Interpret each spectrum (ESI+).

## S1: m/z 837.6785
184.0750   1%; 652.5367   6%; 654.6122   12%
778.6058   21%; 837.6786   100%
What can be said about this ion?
Likely the lipid SM 42:1;O2 (C47H95N2O6P, [M+Na]+). Confidence 0.76. It comes off at 496 s.
Fragment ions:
652.5367 = C37H76NNaO4P+
778.6058 = C44H86NNaO6P+ (C3H9N lost)
837.6786 = precursor

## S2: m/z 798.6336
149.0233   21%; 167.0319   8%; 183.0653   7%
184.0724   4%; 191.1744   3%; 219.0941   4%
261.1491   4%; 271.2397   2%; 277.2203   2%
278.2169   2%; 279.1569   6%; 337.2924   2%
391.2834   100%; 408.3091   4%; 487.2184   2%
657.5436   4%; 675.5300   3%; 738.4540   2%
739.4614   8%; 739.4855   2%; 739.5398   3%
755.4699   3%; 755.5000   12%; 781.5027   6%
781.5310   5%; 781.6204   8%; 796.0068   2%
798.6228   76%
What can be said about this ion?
Likely the lipid PC O-36:0 (C44H90NO7P, [M+Na]+). Another ion of the same compound would help confirm this. Confidence 0.83. It comes off at 501 s.
Fragment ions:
149.0233 = C8H5O3+
183.0653 = C9H11O4+

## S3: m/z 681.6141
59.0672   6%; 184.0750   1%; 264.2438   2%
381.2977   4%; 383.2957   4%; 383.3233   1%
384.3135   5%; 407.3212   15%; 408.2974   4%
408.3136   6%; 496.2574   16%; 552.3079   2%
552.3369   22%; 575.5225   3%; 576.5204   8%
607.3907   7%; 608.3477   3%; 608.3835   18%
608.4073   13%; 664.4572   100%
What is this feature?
Ion formula probably C41H81N2O5+. Another ion of the same compound would help confirm this. Some main peaks are unassigned, so the spectrum may be mixed. It comes off at 509 s.

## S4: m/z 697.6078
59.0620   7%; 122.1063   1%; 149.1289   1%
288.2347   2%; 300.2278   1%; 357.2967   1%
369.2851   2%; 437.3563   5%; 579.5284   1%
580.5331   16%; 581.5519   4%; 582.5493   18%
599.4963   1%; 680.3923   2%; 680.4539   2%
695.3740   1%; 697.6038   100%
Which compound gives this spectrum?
Reads as inorganic or metal-containing ion. Confidence 0.80. It comes off at 521 s.

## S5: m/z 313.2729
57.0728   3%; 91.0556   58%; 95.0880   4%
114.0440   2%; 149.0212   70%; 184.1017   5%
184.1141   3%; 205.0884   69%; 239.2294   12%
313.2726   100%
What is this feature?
Ion formula probably C19H37O3+. Possibly formed in the source. It comes off at 499 s.

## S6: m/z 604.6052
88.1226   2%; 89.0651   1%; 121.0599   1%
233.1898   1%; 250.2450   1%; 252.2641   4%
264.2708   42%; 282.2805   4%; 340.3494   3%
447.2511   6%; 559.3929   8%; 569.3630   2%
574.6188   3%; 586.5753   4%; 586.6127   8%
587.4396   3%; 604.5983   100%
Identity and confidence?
Ion formula probably C40H78NO2+. It comes off at 507 s.

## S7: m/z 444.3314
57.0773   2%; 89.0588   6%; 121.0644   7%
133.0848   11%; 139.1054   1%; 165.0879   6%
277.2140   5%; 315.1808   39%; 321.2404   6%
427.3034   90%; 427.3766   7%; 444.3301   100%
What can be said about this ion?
[M+NH4]+ of C24H42O6; a weak lead is CC(C)(C)CC(C)(C)c1ccc(OCCOCCOCCOCCOCCO)cc1 or something close to it. Class: Benzene and substituted derivatives. Confidence 0.52. It comes off at 490 s.
Chance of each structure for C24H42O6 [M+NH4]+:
CC(C)(C)CC(C)(C)c1ccc(OCCOCCOCCOCCOCCO)cc1, p=0.44
none of these, p=0.56
Fragment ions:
121.0644 = C8H9O+
315.1808 = C16H27O6+
427.3034 = C24H43O6+ (NH3 lost)
444.3301 = precursor

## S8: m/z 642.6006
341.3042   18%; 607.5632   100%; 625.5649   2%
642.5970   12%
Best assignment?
Ion formula probably C39H80NO5+. It comes off at 531 s.
Fragment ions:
341.3042 = C21H41O3+
607.5632 = C39H75O4+ (H2O + NH3 lost)
642.5970 = precursor

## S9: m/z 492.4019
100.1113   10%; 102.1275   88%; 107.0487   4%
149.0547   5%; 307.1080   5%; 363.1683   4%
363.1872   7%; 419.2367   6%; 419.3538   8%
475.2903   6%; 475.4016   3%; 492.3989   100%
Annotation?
Fragments with one fitting formula: 102.1275 C6H16N+, 100.1113 C6H14N+. Formula candidates: C30H54NO4+ 0.31. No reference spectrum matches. It comes off at 492 s.

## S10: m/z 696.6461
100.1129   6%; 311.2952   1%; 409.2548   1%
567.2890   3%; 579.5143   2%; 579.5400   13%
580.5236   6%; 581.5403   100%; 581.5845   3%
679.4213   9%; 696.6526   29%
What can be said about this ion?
Ion formula probably C43H86NO5+. Confidence 0.77. It comes off at 503 s.
Fragment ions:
100.1129 = C6H14N+
696.6526 = precursor

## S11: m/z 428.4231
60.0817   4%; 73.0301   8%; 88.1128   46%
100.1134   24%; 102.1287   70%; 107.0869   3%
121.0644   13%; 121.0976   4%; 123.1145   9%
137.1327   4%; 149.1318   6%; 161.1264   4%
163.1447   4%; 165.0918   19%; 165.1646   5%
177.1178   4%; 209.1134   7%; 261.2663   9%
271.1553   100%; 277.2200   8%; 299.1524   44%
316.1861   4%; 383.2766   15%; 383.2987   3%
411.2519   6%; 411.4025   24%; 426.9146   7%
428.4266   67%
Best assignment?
Fragments with one fitting formula: 165.1646 C12H21+, 149.1318 C11H17+, 102.1287 C6H16N+, 88.1128 C5H14N+. No formula scored well. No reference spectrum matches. It comes off at 513 s.

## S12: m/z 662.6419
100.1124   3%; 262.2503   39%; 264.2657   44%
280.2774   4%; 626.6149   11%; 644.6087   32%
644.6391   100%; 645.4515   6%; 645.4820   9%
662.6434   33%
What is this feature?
The ion is C43H84NO3+. This scan alone may not settle the call. It comes off at 521 s.

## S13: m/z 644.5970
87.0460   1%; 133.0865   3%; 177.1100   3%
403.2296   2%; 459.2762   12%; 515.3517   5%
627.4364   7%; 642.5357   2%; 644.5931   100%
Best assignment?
The ion is C40H79NNaO3+. Another ion of the same compound would help confirm this. It comes off at 508 s.

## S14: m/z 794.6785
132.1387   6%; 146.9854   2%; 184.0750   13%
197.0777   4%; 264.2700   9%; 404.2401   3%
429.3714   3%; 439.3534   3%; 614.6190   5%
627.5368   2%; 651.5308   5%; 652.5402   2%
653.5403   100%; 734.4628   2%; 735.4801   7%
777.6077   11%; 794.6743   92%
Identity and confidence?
Ion formula probably C48H92NO7+. It comes off at 501 s.

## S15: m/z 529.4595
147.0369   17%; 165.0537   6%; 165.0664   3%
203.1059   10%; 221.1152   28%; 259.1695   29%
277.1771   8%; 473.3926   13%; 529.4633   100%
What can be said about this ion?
The ion is C35H61O3+. This scan alone may not settle the call. It comes off at 502 s.

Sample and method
Source: Rattus norvegicus
Strain: high capacity runner (HCR)
Material: isolated skeletal muscle mitochondria (gastrocnemius)
Method: positive mode
Treatment: 10 minutes exercise
Project: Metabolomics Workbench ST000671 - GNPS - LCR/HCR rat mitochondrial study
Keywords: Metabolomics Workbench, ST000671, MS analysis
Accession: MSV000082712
